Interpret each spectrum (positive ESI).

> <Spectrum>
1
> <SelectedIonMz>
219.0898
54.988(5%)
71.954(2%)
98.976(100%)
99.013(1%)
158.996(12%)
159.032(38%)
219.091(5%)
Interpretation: Likely metal adduct ion. tR 0.1 min.

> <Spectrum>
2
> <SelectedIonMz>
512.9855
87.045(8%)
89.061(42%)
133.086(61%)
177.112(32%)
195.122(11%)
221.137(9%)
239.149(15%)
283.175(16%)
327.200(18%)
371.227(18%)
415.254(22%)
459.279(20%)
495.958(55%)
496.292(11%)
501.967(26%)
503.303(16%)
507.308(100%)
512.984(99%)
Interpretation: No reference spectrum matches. No formula scored well. By mass alone: 87.045 C4H7O2+. tR 0.3 min.

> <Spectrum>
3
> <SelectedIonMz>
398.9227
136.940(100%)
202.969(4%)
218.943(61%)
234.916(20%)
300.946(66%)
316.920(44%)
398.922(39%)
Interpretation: Likely inorganic or metal-containing ion. tR 0.4 min.

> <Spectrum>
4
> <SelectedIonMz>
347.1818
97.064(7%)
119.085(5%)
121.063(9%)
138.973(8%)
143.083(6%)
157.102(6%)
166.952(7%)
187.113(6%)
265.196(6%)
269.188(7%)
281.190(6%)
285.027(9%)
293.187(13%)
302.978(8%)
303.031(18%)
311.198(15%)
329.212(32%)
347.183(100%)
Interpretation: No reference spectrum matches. No formula scored well. By mass alone: 157.102 C12H13+, 119.085 C9H11+. tR 0.4 min.

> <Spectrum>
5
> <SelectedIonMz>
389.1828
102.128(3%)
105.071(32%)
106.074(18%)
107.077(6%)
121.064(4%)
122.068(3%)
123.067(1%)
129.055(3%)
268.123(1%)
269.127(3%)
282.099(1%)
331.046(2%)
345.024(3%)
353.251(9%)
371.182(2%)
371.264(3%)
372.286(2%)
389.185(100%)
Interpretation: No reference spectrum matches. No formula scored well. By mass alone: 129.055 C6H9O3+, 102.128 C6H16N+. tR 0.5 min.

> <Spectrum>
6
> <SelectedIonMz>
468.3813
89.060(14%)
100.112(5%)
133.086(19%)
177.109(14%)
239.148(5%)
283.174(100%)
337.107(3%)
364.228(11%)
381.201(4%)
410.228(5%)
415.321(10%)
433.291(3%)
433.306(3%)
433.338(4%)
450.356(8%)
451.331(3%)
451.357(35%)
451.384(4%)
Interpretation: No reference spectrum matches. No formula scored well. Neutral losses: NH3 to 451.357. By mass alone: 100.112 C6H14N+, 89.060 C4H9O2+. tR 0.7 min.

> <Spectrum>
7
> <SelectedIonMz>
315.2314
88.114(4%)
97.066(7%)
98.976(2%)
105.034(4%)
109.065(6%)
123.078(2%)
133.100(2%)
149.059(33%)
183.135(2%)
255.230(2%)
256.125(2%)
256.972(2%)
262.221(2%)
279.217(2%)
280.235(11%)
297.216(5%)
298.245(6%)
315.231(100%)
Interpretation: Peaks explained: 149.059 C9H9O2+, 109.065 C7H9O+, 105.034 C7H5O+. Tentatively progesterone, CC(=O)C1CCC2C3CCC4=CC(=O)CCC4(C)C3CCC12C (C21H30O2, [M+H]+). tR 0.8 min.
Candidates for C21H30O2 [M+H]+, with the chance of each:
progesterone, CC(=O)C1CCC2C3CCC4=CC(=O)CCC4(C)C3CCC12C (57%)
something else (43%)

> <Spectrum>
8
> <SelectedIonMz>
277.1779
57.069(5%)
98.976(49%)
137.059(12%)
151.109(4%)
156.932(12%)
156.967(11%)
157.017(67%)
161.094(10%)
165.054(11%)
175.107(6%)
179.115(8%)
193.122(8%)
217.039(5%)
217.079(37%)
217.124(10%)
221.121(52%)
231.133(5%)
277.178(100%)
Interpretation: Likely calcium adduct ion: CaC11H29N2O3+. tR 0.8 min.

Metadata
Sample origin: Rattus norvegicus
Run details: method: RP LC-QTOF; material: plasma
Data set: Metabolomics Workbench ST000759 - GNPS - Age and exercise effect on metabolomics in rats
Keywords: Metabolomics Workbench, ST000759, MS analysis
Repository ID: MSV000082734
